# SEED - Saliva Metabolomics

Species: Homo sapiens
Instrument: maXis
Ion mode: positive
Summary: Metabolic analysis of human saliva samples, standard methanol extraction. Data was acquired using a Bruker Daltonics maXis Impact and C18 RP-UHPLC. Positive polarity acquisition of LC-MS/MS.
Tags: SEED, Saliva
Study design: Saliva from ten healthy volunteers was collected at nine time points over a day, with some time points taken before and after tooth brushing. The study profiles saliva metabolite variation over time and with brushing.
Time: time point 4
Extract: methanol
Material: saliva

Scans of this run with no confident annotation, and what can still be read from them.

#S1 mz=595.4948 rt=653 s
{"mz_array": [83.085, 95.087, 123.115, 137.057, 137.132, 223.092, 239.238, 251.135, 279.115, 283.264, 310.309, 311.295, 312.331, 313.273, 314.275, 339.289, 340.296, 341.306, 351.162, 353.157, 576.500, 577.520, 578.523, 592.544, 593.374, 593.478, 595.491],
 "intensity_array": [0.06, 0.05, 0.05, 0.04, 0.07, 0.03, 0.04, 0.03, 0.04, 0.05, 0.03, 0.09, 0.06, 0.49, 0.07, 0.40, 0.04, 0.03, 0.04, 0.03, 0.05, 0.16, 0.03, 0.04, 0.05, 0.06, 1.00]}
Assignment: By mass alone: 137.132 C10H17+, 83.085 C6H11+.

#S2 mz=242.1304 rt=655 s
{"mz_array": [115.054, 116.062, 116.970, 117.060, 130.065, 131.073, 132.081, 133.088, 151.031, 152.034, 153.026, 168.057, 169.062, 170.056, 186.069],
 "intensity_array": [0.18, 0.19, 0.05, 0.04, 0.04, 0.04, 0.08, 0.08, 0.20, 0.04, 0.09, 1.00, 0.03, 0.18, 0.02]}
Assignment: Likely threo-Dihydrobupropion, CC(NC(C)(C)C)C(O)c1cccc(Cl)c1 or a close isomer (C13H20ClNO, [M+H]+). Class: Benzene and substituted derivatives. (p = 0.90).
Fragment ions: 115.054: C9H7+ (loss of C4H14ClNO); 132.081: C9H10N+ (loss of C4H11ClO); 168.057: C9H11ClN+ (loss of C4H10O)
Chance of each structure for C13H20ClNO [M+H]+: 0.45 threo-Dihydrobupropion, CC(NC(C)(C)C)C(O)c1cccc(Cl)c1; 0.55 not listed

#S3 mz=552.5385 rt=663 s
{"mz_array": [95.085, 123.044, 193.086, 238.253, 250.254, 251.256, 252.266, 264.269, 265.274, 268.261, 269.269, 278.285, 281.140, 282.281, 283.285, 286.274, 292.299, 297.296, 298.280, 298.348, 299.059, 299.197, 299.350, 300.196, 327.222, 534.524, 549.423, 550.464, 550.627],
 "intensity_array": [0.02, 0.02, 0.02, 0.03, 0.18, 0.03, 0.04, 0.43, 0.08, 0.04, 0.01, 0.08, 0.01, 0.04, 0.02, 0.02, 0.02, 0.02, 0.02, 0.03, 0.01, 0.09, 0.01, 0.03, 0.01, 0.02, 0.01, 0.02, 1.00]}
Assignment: Best ion formula, uncertain: C35H70NO3+. Some main peaks are unassigned, so the spectrum may be mixed.

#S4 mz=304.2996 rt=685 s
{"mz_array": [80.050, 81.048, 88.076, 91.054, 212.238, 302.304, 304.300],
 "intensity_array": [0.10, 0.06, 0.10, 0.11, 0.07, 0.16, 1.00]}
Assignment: Best ion formula, uncertain: C21H38N+.

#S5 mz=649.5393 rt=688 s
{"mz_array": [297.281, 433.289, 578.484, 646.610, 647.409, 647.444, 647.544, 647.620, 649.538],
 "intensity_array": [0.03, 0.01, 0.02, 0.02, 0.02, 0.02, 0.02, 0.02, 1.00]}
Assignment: Best ion formula, uncertain: C40H73O6+. This ion alone may not settle the call.

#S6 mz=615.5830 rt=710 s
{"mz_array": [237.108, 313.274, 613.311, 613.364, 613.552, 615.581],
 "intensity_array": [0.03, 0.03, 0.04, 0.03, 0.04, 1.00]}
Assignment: Ion formula C38H76N2NaO2+; adduct and structure open. This ion alone may not settle the call.

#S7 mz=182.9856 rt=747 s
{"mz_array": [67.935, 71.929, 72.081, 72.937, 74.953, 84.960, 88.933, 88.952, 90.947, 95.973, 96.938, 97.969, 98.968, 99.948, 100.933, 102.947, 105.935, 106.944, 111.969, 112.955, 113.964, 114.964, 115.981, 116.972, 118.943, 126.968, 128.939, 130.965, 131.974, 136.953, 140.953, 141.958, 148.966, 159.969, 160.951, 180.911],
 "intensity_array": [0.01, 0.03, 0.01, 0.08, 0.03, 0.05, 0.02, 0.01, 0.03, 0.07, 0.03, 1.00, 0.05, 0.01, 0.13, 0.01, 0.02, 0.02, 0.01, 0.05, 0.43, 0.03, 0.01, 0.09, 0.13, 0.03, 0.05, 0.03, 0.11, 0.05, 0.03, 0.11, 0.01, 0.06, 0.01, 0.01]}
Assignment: Likely inorganic or metal-containing ion. (p = 0.80)
